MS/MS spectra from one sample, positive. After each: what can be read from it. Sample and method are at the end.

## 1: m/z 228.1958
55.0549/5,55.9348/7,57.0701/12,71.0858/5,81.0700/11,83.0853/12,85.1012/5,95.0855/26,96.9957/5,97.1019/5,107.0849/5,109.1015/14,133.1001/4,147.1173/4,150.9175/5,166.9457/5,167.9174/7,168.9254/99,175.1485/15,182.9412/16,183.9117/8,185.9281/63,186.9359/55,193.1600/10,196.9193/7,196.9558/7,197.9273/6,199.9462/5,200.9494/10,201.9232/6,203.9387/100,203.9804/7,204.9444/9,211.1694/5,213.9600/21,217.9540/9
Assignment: Best ion formula, uncertain: C13H26NO2+. Much of the strong signal is not assigned to this ion. The spectrum may be mixed. tR 13.8 min. Collision energy 32.

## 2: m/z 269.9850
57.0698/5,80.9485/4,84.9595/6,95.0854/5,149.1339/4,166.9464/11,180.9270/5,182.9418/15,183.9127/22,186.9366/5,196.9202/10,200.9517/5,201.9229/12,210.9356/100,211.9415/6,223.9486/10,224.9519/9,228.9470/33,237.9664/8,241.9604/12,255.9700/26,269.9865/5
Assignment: Likely inorganic or metal-containing ion. tR 13.8 min. Collision energy 32.

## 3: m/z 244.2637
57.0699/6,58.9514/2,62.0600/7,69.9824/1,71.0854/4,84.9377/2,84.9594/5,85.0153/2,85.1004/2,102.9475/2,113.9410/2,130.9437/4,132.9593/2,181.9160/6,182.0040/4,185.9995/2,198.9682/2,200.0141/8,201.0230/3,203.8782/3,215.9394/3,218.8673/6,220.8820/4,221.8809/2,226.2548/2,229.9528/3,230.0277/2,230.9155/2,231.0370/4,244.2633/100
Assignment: Ion C15H34NO+, likely [M+H]+ of C15H33NO; structure open. The spectrum may be mixed. tR 13.8 min. Collision energy 32.

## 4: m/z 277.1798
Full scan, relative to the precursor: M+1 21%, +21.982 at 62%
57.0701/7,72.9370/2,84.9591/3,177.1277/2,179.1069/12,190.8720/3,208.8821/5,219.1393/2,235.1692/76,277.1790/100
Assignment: Best ion formula, uncertain: C17H25O3+. This scan alone may not settle the call. tR 13.8 min. Collision energy 32.
Fragment ions: 277.1790 = C17H25O3+ (precursor); 235.1692 = C15H23O2+ (loss of C2H2O); 179.1069 = C11H15O2+ (loss of C6H10O); 57.0701 = C4H9+

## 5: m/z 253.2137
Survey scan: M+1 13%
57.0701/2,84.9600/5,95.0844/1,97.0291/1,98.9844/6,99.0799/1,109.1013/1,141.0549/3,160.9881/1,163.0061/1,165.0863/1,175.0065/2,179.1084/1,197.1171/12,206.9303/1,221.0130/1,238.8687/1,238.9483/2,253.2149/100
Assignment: Low-mass fragments fit 57.0701 C4H9+. No confident formula. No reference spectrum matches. tR 13.9 min. Collision energy 32.

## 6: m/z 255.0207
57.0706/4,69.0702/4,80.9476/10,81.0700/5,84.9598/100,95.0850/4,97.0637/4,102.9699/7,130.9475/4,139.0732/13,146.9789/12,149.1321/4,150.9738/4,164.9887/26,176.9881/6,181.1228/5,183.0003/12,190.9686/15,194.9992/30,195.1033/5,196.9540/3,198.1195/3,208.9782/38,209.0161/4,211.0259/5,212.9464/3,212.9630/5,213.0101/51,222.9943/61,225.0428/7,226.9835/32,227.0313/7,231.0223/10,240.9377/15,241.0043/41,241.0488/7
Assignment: Likely calcium adduct ion: CaC6H15O6S+. tR 13.9 min. Collision energy 32.

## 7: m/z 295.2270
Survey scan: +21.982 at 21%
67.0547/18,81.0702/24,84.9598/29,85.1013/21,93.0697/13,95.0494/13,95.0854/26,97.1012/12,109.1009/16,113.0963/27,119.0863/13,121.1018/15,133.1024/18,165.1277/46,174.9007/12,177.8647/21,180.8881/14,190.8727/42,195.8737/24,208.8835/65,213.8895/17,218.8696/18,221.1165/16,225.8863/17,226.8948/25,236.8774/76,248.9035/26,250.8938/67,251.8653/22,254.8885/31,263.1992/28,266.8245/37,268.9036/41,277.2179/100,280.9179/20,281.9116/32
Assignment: Low-mass fragments fit 165.1277 C11H17O+, 121.1018 C9H13+, 113.0963 C7H13O+, 109.1009 C8H13+, 97.1012 C7H13+, 95.0854 C7H11+, 95.0494 C6H7O+, 93.0697 C7H9+, 85.1013 C6H13+, 81.0702 C6H9+, 67.0547 C5H7+. No confident formula. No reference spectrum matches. tR 13.9 min. Collision energy 32.

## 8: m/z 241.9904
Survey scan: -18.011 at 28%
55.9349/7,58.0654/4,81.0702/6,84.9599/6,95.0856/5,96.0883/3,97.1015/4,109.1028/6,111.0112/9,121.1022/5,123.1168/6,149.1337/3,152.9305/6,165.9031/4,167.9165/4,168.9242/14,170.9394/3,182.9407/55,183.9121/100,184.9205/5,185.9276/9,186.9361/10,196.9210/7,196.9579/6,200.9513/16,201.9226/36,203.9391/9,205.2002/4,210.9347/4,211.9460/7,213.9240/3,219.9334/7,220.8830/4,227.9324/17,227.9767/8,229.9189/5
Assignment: Likely inorganic or metal-containing ion. tR 13.9 min. Collision energy 32.

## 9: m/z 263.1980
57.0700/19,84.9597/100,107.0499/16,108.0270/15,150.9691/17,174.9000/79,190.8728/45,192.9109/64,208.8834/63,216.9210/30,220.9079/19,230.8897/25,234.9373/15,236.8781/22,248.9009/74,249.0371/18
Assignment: Likely inorganic or metal-containing ion. The spectrum may be mixed. tR 13.9 min. Collision energy 32.

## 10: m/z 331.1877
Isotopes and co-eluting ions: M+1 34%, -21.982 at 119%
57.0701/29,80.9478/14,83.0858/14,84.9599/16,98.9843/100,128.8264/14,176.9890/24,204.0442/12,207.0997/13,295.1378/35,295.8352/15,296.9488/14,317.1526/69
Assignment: Low-mass fragments fit 83.0858 C6H11+, 57.0701 C4H9+. No confident formula. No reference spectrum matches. tR 13.9 min. Collision energy 32.

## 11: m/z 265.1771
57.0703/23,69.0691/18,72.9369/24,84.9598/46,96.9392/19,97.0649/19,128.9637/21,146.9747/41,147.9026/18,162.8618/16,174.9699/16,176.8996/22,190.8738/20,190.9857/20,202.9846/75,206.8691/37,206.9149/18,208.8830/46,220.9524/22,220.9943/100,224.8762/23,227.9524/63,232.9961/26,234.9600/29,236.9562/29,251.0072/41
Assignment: Low-mass fragments fit 97.0649 C6H9O+, 57.0703 C4H9+. No confident formula. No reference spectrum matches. The spectrum may be mixed. tR 13.9 min. Collision energy 32.

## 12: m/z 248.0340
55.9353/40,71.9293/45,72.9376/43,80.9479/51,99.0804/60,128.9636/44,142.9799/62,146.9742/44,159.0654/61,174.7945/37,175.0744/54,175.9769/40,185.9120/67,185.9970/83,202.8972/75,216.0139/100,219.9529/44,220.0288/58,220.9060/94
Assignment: Likely inorganic or metal-containing ion. tR 13.9 min. Collision energy 32.

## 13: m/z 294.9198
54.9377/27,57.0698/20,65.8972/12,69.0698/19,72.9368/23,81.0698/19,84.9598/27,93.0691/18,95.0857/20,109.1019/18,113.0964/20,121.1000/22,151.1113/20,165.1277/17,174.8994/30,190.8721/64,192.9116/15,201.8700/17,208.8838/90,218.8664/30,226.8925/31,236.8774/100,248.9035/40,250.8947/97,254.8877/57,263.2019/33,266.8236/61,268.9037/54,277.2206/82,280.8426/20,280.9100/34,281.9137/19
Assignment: Likely inorganic or metal-containing ion. The spectrum may be mixed. tR 13.9 min. Collision energy 32.

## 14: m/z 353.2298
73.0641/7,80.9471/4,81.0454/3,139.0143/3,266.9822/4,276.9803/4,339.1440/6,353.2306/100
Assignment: Best ion formula, uncertain: C18H34NaO5+. This ion alone may not settle the call. The spectrum may be mixed. tR 13.9 min. Collision energy 32.

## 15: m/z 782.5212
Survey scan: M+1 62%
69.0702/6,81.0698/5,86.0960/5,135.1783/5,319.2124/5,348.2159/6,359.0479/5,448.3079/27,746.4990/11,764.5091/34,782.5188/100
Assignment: Best ion formula, uncertain: C46H72NO9+. tR 13.9 min. Collision energy 32.
Candidates for C46H71NO9 [M+H]+, with the chance of each: CCCCCC1CC2(C=O)C3CCC4(C)C5C6=CC(=O)OC6C(CNCCCOC)=CC5CC4(O)C3(O)C(O)C3CC(C(C)C4CCCC4)CCC(C1O)C32O, p=12%; not listed, p=88%
Fragment ions: 782.5188 = C46H72NO9+ (precursor); 764.5091 = C46H70NO8+ (loss of H2O); 746.4990 = C46H68NO7+ (loss of 2 H2O); 319.2124 = C16H31O6+; 86.0960 = C5H12N+; 81.0698 = C6H9+; 69.0702 = C5H9+

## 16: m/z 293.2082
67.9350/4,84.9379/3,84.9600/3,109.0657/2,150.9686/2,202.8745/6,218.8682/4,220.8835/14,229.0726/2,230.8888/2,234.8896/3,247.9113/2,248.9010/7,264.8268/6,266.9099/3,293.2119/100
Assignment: Likely inorganic or metal-containing ion. The spectrum may be mixed. tR 13.9 min. Collision energy 32.

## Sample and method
Sample origin: Homo sapiens
Mass spectrometer: Thermo Q Exactive HF-X Orbitrap
Clinical group: low semen quality
Material: seminal plasma
Birth outcome: Not-live birth
Sample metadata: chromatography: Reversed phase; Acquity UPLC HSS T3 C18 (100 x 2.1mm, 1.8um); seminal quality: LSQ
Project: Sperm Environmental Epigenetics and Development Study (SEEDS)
